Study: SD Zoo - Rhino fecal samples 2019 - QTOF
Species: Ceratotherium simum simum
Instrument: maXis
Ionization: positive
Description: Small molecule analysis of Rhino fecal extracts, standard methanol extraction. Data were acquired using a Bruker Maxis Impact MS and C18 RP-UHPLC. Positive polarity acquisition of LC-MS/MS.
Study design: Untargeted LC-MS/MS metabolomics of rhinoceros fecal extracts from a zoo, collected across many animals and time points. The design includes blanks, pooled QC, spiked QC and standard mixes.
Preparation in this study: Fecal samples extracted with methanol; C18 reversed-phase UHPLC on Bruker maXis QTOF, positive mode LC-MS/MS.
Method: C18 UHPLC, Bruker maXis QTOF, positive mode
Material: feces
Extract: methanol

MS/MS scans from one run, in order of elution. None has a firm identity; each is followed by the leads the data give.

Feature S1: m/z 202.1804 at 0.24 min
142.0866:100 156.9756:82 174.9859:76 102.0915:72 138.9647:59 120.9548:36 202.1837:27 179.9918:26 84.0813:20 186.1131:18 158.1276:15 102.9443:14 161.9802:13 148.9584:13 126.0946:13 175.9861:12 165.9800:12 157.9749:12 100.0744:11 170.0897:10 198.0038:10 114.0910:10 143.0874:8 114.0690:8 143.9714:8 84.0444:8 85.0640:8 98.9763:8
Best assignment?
Composition C11H24NO2+; not identified further. A better scan would help confirm this. Some main peaks are unassigned, so the spectrum may be mixed.

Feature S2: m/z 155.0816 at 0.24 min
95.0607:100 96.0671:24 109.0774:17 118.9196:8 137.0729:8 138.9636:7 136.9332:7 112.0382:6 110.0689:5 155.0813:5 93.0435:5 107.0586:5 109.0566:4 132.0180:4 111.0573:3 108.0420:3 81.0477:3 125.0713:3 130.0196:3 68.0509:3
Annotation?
Likely formula C7H10N2O2 ([M+H]+, ion C7H11N2O2+). A better scan would help confirm this. (p = 0.80).
Structure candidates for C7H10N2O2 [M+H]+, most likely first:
- 3-(3-methylimidazol-4-yl)propanoic acid, Cn1cncc1CCC(=O)O (14%)
- other (86%)
Fragment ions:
- 95.0607 C5H7N2+ (C2H4O2 lost)
- 109.0774 C6H9N2+ (CH2O2 lost)
- 155.0813 C7H11N2O2+ (precursor)

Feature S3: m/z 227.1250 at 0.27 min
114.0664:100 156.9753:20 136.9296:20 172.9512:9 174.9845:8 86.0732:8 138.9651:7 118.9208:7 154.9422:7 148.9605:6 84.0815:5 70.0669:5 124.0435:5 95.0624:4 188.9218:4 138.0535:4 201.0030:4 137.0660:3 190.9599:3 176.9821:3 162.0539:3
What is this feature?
Ion formula probably C8H15N6O2+. The call may need more than this one scan. (p = 0.83).
Fragment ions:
- 84.0815 C5H10N+
- 114.0664 C4H8N3O+
